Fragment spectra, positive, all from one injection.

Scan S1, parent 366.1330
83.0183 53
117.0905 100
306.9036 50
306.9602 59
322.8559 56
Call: Tentative composition C21H20NO5+. Eluted at 5.1 min.

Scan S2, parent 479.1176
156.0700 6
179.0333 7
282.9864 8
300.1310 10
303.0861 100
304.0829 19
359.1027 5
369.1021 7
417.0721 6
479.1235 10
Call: Tentative composition C22H23O12+. Estimated probability 0.83. Eluted at 2.9 min.
Annotated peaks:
- 303.0861 C16H15O6+
- 179.0333 C9H7O4+

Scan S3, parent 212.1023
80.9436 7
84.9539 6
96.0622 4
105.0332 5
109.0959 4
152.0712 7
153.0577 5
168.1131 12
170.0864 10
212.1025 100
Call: The ion is C9H14N3O3+. A better scan would help confirm this. Eluted at 0.2 min.

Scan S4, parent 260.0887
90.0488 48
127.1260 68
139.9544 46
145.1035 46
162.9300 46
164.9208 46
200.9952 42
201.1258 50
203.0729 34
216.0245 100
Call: The ion is C12H15NNaO4+. Another ion of the same compound would help confirm this. Some main peaks are unassigned, so the spectrum may be mixed. Eluted at 2.6 min.

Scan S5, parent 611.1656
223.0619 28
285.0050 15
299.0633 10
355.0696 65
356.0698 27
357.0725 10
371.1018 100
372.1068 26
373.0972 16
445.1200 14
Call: Tentative composition C27H31O16+. Another ion of the same compound would help confirm this. Eluted at 5.7 min.

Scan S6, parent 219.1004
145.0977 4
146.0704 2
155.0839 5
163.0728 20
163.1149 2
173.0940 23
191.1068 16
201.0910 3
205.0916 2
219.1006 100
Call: The ion is C13H15O3+. A better scan would help confirm this. Estimated probability 0.98. Eluted at 3.1 min.
Candidates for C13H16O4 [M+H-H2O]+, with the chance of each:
- Ibuprofen carboxy acid, CC(Cc1ccc(C(C)C(=O)O)cc1)C(=O)O 30%
- not listed 70%
Annotated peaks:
- 219.1006 C13H15O3+ (precursor)
- 201.0910 C13H13O2+ loss of H2O
- 191.1068 C12H15O2+ loss of CO
- 173.0940 C12H13O+ loss of CH2O2
- 155.0839 C12H11+ loss of CH2O2 + H2O

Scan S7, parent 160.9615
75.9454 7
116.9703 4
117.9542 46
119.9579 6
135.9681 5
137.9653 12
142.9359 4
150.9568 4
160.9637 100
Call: Likely inorganic or metal-containing ion. A better scan would help confirm this. Estimated probability 0.69. Eluted at 6.2 min.

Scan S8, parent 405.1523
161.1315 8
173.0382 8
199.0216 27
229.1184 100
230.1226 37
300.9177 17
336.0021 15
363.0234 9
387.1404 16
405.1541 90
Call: Tentative composition C19H26NaO8+. Estimated probability 0.53. Eluted at 3.5 min.
Annotated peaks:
- 387.1404 C19H24NaO7+ loss of H2O
- 229.1184 C13H18NaO2+
- 161.1315 C12H17+

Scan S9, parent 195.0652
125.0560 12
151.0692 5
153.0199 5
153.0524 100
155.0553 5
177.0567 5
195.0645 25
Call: [M+H]+ of C10H10O4; a weak lead is Vanillin acetate, COc1cc(C=O)ccc1OC(C)=O or something close to it. Estimated probability 0.68. Eluted at 2.0 min.
Candidates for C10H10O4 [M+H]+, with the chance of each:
- Vanillin acetate, COc1cc(C=O)ccc1OC(C)=O 21%
- not listed 79%
Annotated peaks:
- 195.0645 C10H11O4+ (precursor)
- 153.0524 C8H9O3+ loss of C2H2O

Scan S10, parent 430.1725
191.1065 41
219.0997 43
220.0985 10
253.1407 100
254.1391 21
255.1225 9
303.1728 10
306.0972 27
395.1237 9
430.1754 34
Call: Tentative composition C19H28NO10+. A better scan would help confirm this. Estimated probability 0.79. Eluted at 2.8 min.
Annotated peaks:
- 255.1225 C13H19O5+
- 254.1391 C13H20NO4+
- 253.1407 C14H21O4+
- 219.0997 C13H15O3+
- 191.1065 C12H15O2+

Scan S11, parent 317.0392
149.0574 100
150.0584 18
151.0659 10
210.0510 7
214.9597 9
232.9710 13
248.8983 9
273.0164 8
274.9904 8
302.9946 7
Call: Tentative formulas, best first: C15H13N2O2S2+, score 0.20. Eluted at 1.4 min.

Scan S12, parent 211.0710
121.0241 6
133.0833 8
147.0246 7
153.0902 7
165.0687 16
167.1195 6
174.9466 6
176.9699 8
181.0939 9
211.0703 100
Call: The ion is C9H11N2O4+. A better scan would help confirm this. Eluted at 0.7 min.

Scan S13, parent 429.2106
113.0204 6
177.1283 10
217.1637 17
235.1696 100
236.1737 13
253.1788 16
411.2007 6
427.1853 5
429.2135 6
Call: Tentative composition C21H33O9+. Estimated probability 0.50. Eluted at 2.6 min.
Annotated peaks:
- 429.2135 C21H33O9+ (precursor)
- 411.2007 C21H31O8+ loss of H2O
- 253.1788 C15H25O3+
- 235.1696 C15H23O2+
- 177.1283 C12H17O+

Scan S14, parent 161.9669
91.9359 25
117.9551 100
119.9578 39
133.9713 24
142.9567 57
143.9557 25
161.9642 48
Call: Neutral losses: H2O to 143.9557, CO to 133.9713. Eluted at 6.7 min.

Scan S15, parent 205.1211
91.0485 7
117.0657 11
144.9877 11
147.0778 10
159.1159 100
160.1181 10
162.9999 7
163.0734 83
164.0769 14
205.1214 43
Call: Neutral losses: C3H6 to 163.0734, CH2O2 to 159.1159. Tentative formulas, best first: C13H17O2+, score 0.69. If C13H17O2+: peaks explained: 163.0734 C10H11O2+, 159.1159 C12H15+. Eluted at 2.8 min.

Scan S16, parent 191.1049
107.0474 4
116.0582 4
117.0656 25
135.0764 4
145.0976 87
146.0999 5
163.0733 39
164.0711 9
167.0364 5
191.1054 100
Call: The ion is C12H15O2+. A better scan would help confirm this. Eluted at 3.1 min.

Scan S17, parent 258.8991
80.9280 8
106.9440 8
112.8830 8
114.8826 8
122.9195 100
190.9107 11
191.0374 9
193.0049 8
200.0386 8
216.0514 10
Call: Likely inorganic or metal-containing ion. A better scan would help confirm this. Estimated probability 0.78. Eluted at 0.2 min.

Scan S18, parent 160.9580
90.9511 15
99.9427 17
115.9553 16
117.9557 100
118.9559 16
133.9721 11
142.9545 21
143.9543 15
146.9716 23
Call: Likely inorganic or metal-containing ion. A better scan would help confirm this. Estimated probability 0.51. Eluted at 6.2 min.

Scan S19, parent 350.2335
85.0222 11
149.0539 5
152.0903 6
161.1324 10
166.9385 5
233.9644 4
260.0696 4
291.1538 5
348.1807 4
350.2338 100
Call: The ion is C20H32NO4+. A better scan would help confirm this. Eluted at 3.4 min.

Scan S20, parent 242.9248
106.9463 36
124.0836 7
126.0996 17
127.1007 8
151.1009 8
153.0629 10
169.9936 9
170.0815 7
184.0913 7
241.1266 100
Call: Likely inorganic or metal-containing ion. A better scan would help confirm this. Estimated probability 0.78. Eluted at 0.2 min.

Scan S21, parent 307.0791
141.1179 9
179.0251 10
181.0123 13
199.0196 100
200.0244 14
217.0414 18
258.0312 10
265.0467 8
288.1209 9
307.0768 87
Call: [M+Na]+ of C13H16O7; a weak lead is P-cresol glucuronide, Cc1ccc(OC2OC(C(=O)O)C(O)C(O)C2O)cc1 or something close to it. A better scan would help confirm this. Estimated probability 0.65. Eluted at 2.5 min.
Candidates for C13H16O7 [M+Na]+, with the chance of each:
- P-cresol glucuronide, Cc1ccc(OC2OC(C(=O)O)C(O)C(O)C2O)cc1 27%
- 3,4,5-trihydroxy-6-(3-methylphenoxy)oxane-2-carboxylic acid, Cc1cccc(OC2OC(C(=O)O)C(O)C(O)C2O)c1 (in silico) 5%
- not listed 68%
Annotated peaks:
- 307.0768 C13H16NaO7+ (precursor)
- 199.0196 C6H8NaO6+
- 181.0123 C8H5O5+

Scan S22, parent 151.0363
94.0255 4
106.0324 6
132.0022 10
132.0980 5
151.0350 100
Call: Tentative composition C6H8NaO3+. Another ion of the same compound would help confirm this. Eluted at 1.9 min.

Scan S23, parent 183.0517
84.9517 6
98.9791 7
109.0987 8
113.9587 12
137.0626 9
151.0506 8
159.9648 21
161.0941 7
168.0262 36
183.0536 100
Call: Likely inorganic or metal-containing ion. A better scan would help confirm this. Estimated probability 0.78. Eluted at 2.9 min.

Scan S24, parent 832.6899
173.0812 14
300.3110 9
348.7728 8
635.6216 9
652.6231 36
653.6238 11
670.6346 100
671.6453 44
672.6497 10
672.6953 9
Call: Tentative composition C47H94NO10+. Estimated probability 0.58. Eluted at 6.5 min.
Annotated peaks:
- 671.6453 C42H87O5+
- 670.6346 C41H84NO5+
- 652.6231 C41H82NO4+
- 173.0812 C8H13O4+

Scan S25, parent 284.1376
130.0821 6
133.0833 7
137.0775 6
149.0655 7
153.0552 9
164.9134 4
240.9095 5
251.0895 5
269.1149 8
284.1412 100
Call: The ion is C16H18N3O2+. A better scan would help confirm this. Eluted at 2.4 min.

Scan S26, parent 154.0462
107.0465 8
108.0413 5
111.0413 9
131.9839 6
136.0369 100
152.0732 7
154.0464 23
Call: Tentative formulas, best first: C5H9NNaO3+, score 0.11. Eluted at 0.9 min.

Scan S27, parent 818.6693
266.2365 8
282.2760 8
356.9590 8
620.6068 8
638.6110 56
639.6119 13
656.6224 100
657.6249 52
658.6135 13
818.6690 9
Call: Probably HexCer 40:0;O4, C46H91NO10, as [M+H]+. Estimated probability 0.74. Eluted at 5.9 min.
Annotated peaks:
- 818.6690 C46H92NO10+ (precursor)
- 658.6135 C43H80NO3+
- 656.6224 C40H82NO5+
- 638.6110 C40H80NO4+
- 620.6068 C44H78N+
- 282.2760 C18H36NO+

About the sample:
Organism or sample type: Homo sapiens
Acquired on: maXis
Clinical group: healthy
Material: urine
Project: DrugMetabolism
